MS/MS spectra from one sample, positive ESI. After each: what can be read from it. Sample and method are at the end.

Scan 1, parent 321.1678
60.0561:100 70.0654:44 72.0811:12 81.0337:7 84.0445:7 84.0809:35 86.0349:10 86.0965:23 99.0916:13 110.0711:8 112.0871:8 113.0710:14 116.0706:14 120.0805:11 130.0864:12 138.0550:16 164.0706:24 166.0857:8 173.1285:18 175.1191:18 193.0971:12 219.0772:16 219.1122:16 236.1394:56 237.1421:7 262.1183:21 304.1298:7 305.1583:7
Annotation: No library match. Formula: undetermined. Fragments with one fitting formula: 120.0805 C8H10N+, 116.0706 C5H10NO2+, 113.0710 C5H9N2O+, 99.0916 C5H11N2+, 86.0965 C5H12N+, 84.0809 C5H10N+, 84.0445 C4H6NO+, 72.0811 C4H10N+, 70.0654 C4H8N+. Eluted at 0.6 min.

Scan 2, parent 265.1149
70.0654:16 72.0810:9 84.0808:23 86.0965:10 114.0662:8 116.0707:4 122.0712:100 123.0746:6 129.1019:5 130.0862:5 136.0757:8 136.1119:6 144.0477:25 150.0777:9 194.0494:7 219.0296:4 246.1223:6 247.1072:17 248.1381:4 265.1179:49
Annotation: Tentative composition C11H18N2NaO4+. This ion alone may not settle the call. Confidence 0.74. Eluted at 0.6 min.
Assigned peaks: 265.1179: C11H18N2NaO4+ precursor; 136.1119: C9H14N+; 136.0757: C8H10NO+; 130.0862: C6H12NO2+; 129.1019: C6H13N2O+; 116.0707: C5H10NO2+; 86.0965: C5H12N+; 84.0808: C5H10N+; 72.0810: C4H10N+; 70.0654: C4H8N+

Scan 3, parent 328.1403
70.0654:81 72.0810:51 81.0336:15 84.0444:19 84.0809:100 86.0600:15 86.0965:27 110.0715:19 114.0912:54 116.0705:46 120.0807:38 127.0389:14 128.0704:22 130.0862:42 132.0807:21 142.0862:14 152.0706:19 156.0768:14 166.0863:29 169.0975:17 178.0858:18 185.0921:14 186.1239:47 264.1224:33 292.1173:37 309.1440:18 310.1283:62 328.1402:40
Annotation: Ion C15H22NO7+, likely [M+H]+ of C15H21NO7; structure open. This scan alone may not settle the call. Confidence 0.77. Eluted at 0.6 min.
Assigned peaks: 328.1402: C15H22NO7+ precursor; 310.1283: C15H20NO6+ (H2O lost); 292.1173: C15H18NO5+ (2 H2O lost); 264.1224: C14H18NO4+ (CH2O2 + H2O lost); 178.0858: C10H12NO2+; 166.0863: C9H12NO2+; 152.0706: C8H10NO2+; 142.0862: C7H12NO2+; 132.0807: C9H10N+; 130.0862: C6H12NO2+; 128.0704: C6H10NO2+; 127.0389: C6H7O3+; 120.0807: C8H10N+; 116.0705: C5H10NO2+; 114.0912: C6H12NO+; 86.0965: C5H12N+; 86.0600: C4H8NO+; 84.0809: C5H10N+; 84.0444: C4H6NO+; 81.0336: C5H5O+; 72.0810: C4H10N+; 70.0654: C4H8N+

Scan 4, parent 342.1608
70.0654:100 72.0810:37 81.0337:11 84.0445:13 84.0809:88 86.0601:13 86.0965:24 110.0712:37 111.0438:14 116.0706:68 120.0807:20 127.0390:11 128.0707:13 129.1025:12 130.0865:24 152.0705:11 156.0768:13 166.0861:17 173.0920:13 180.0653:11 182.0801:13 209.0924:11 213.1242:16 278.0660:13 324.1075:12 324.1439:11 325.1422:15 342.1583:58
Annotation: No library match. Formula: undetermined. Fragments with one fitting formula: 130.0865 C6H12NO2+, 120.0807 C8H10N+, 116.0706 C5H10NO2+, 86.0965 C5H12N+, 86.0601 C4H8NO+, 84.0809 C5H10N+, 84.0445 C4H6NO+, 72.0810 C4H10N+, 70.0654 C4H8N+. Eluted at 0.6 min.

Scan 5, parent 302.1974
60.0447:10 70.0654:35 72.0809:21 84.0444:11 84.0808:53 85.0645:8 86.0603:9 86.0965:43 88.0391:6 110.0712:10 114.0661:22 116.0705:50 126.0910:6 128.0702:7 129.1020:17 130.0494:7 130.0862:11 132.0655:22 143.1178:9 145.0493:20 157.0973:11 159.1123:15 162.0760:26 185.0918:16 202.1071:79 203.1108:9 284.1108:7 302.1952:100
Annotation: Tentative composition C15H28NO5+. This scan alone may not settle the call. Confidence 0.75. Eluted at 0.6 min.
Assigned peaks: 302.1952: C15H28NO5+ precursor; 202.1071: C9H16NO4+; 162.0760: C6H12NO4+; 145.0493: C6H9O4+; 132.0655: C5H10NO3+; 130.0862: C6H12NO2+; 130.0494: C5H8NO3+; 128.0702: C6H10NO2+; 126.0910: C7H12NO+; 116.0705: C5H10NO2+; 88.0391: C3H6NO2+; 86.0965: C5H12N+; 86.0603: C4H8NO+; 85.0645: C5H9O+; 84.0808: C5H10N+; 84.0444: C4H6NO+; 72.0809: C4H10N+; 70.0654: C4H8N+; 60.0447: C2H6NO+
Ranked candidates for C15H27NO5 [M+H]+: CC1(C)CC(OC(=O)CCC(=O)O)CC(C)(C)N1CCO 50%; other 50%

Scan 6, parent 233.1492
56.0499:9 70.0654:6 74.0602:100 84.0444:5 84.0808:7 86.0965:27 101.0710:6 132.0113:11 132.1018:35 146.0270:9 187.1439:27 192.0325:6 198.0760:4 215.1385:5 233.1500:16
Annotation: Ion C10H21N2O4+, likely [M+H]+ of C10H20N2O4; structure open. Class: Carboxylic acids and derivatives. Confidence 0.95. Eluted at 0.6 min.
Assigned peaks: 233.1500: C10H21N2O4+ precursor; 215.1385: C10H19N2O3+ (H2O lost); 187.1439: C9H19N2O2+ (CH2O2 lost); 132.1018: C6H14NO2+; 101.0710: C4H9N2O+; 86.0965: C5H12N+; 84.0808: C5H10N+; 84.0444: C4H6NO+; 74.0602: C3H8NO+; 70.0654: C4H8N+; 56.0499: C3H6N+
Ranked candidates for C10H20N2O4 [M+H]+: Threonylleucine, CC(C)CC(NC(=O)C(N)C(C)O)C(=O)O 30%; Thr-Ile, CCC(C)C(NC(=O)C(N)C(C)O)C(=O)O 10%; other 60%

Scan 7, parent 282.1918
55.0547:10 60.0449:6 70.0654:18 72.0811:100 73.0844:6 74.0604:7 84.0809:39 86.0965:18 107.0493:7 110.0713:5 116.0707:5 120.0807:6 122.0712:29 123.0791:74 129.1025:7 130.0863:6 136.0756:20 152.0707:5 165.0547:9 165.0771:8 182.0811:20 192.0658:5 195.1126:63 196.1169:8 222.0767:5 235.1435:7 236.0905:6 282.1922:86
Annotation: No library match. Tentative formulas, best first: C13H24N5O2+ (score 0.08, explains 85%). Fragments with one fitting formula: 129.1025 C6H13N2O+, 86.0965 C5H12N+, 74.0604 C3H8NO+, 72.0811 C4H10N+, 70.0654 C4H8N+, 60.0449 C2H6NO+, 55.0547 C4H7+. Eluted at 0.6 min.

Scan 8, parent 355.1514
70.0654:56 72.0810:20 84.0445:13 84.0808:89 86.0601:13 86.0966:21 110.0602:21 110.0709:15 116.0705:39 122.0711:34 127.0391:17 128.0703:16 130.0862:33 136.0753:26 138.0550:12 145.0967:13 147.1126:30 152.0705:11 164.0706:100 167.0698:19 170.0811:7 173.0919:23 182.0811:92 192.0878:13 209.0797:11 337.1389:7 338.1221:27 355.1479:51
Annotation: Tentative composition C16H23N2O7+. This scan alone may not settle the call. Confidence 0.57. Eluted at 0.6 min.
Assigned peaks: 355.1479: C16H23N2O7+ precursor; 338.1221: C16H20NO7+ (NH3 lost); 337.1389: C16H21N2O6+ (H2O lost); 209.0797: C11H13O4+; 192.0878: C7H14NO5+; 182.0811: C9H12NO3+; 173.0919: C7H13N2O3+; 170.0811: C8H12NO3+; 167.0698: C9H11O3+; 164.0706: C9H10NO2+; 152.0705: C8H10NO2+; 147.1126: C6H15N2O2+; 145.0967: C6H13N2O2+; 138.0550: C7H8NO2+; 136.0753: C8H10NO+; 130.0862: C6H12NO2+; 128.0703: C6H10NO2+; 127.0391: C6H7O3+; 116.0705: C5H10NO2+; 110.0602: C6H8NO+; 86.0966: C5H12N+; 86.0601: C4H8NO+; 84.0808: C5H10N+; 84.0445: C4H6NO+; 72.0810: C4H10N+; 70.0654: C4H8N+

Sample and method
Species: Mus musculus
Instrument: Q Exactive
Study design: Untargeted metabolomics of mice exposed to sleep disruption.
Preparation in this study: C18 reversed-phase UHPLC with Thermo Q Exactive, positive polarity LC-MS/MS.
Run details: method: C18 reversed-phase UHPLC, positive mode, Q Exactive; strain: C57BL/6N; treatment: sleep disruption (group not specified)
Dataset: ONR MouseStudy
